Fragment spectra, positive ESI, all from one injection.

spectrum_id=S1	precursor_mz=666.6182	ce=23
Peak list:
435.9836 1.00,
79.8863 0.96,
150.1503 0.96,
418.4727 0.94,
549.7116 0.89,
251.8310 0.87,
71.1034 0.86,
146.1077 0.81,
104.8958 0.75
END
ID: Ion formula probably C45H80NO2+. Another ion of the same compound would help confirm this. Eluted at 12.0 min.

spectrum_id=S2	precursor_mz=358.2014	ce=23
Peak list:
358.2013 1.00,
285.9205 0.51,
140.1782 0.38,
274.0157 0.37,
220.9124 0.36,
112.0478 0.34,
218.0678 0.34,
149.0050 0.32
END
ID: Ion formula probably C21H28NO4+. A better scan would help confirm this. Eluted at 12.0 min.

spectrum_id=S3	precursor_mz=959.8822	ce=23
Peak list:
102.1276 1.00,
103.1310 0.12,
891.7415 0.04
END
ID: Composition C61H116NO6+; not identified further. What was isolated is the M+1 isotope of that ion. Eluted at 12.0 min.

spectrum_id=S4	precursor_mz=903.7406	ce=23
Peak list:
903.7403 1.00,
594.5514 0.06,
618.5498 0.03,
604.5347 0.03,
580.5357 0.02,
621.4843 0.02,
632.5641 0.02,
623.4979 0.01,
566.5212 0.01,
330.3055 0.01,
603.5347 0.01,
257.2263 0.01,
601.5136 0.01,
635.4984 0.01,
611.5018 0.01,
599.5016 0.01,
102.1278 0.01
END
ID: Composition C57H100NaO6+; not identified further. Another ion of the same compound would help confirm this. Eluted at 11.9 min.

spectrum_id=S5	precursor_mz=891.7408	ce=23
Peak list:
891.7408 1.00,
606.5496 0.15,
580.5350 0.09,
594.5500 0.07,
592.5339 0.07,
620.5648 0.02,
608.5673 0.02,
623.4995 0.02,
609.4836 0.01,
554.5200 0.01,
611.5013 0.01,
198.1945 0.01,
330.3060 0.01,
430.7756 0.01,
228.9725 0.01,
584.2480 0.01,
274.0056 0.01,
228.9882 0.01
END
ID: Composition C56H100NaO6+; not identified further. Another ion of the same compound would help confirm this. The spectrum may be mixed. Eluted at 12.0 min.

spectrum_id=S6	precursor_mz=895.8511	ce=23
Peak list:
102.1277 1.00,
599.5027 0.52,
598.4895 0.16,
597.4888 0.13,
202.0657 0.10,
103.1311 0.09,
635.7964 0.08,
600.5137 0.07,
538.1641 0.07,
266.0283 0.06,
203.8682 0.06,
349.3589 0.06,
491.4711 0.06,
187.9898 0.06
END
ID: Ion formula probably C56H112NO6+. What was isolated is the M+1 isotope of that ion. Eluted at 12.0 min.

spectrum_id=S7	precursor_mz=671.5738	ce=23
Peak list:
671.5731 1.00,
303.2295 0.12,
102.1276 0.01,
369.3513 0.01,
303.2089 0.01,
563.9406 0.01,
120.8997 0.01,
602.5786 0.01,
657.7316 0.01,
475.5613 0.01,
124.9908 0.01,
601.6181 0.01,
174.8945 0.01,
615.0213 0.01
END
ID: A weak lead: CE 18:2, C45H76O2, [M+Na]+. Another ion of the same compound would help confirm this. Eluted at 12.0 min.
Assigned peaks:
303.2295 C18H32NaO2+
369.3513 C27H45+
671.5731 precursor

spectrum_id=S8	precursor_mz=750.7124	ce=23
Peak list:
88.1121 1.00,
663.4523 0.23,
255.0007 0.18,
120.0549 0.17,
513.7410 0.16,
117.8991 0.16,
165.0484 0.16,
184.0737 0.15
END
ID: Ion formula probably C51H92NO2+. A better scan would help confirm this. Some main peaks are unassigned, so the spectrum may be mixed. Eluted at 12.0 min.

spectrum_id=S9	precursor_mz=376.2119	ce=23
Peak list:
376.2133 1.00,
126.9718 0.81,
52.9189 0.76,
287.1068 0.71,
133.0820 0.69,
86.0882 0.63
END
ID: Ion formula probably C21H30NO5+. A better scan would help confirm this. Some main peaks are unassigned, so the spectrum may be mixed. Eluted at 12.0 min.

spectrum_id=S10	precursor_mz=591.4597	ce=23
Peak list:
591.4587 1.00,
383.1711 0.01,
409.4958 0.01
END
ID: Composition C34H64NaO6+; not identified further. Another ion of the same compound would help confirm this. Eluted at 12.0 min.

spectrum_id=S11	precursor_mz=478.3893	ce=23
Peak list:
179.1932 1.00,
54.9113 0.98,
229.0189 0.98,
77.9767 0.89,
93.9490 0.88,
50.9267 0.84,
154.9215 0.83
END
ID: Ion formula probably C29H52NO4+. A better scan would help confirm this. Some main peaks are unassigned, so the spectrum may be mixed. Eluted at 12.0 min.

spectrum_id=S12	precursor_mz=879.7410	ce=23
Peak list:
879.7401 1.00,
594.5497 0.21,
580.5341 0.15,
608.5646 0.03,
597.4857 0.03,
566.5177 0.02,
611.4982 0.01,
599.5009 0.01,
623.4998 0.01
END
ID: Ion formula probably C55H100NaO6+. Eluted at 12.0 min.

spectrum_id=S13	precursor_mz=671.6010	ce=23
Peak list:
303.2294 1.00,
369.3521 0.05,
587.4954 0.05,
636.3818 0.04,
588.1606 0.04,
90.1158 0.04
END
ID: Composition C40H80NO6+; not identified further. What was isolated is the M+1 isotope of that ion. The spectrum may be mixed. Eluted at 12.0 min.

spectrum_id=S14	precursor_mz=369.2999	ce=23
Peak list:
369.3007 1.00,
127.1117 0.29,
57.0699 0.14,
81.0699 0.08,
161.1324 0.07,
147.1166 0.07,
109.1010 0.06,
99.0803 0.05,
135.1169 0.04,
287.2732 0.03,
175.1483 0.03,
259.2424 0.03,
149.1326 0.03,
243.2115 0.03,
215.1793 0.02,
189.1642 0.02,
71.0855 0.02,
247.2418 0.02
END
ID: Ion formula probably C22H41O4+. The spectrum may be mixed. Eluted at 12.0 min.
Chance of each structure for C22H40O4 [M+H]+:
0.04 2-octanoyloxytetradec-2-enoic acid, CCCCCCCCCCCC=C(OC(=O)CCCCCCC)C(=O)O
0.04 (1-octanoyloxycyclohexyl) octanoate, CCCCCCCC(=O)OC1(OC(=O)CCCCCCC)CCCCC1
0.03 12-butanoyloxyoctadec-9-enoic acid, CCCCCCC(CC=CCCCCCCCC(=O)O)OC(=O)CCC
0.89 not listed
Assigned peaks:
57.0699 C4H9+
71.0855 C5H11+
81.0699 C6H9+
99.0803 C6H11O+
109.1010 C8H13+
127.1117 C8H15O+
135.1169 C10H15+
147.1166 C11H15+
149.1326 C11H17+
161.1324 C12H17+
175.1483 C13H19+
189.1642 C14H21+
247.2418 C18H31+
259.2424 C19H31+
287.2732 C21H35+
369.3007 precursor

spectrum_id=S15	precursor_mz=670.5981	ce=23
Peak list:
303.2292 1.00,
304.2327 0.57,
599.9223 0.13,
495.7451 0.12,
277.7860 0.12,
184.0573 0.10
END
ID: Composition C40H80NO6+; not identified further. A better scan would help confirm this. Some main peaks are unassigned, so the spectrum may be mixed. Eluted at 12.0 min.

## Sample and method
Species: Homo sapiens
MS platform: Thermo Orbitrap Exploris 240
Time: 72 hours post infection
Strain: HFF-hTERT fibroblasts
Treatment: mock infection
Material: cultured fibroblast cells
Sample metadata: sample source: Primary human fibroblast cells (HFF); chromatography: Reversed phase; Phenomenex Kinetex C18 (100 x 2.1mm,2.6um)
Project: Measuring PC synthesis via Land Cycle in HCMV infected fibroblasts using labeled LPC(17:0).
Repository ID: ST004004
